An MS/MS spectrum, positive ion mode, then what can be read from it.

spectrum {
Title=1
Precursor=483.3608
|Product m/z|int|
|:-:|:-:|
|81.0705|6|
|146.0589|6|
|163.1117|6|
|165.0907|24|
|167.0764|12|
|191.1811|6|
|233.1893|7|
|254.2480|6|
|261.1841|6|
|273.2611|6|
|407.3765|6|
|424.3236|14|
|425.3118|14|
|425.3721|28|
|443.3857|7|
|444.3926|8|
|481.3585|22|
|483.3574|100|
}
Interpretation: Low-mass fragments fit 81.0705 C6H9+. No confident formula. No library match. Observed at 14.4 min.

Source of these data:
Instrument: Maxis II q-TOF
Preparation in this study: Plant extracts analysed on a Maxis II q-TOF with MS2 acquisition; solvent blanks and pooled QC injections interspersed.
Run type: pooled QC
Title: Various plant parts
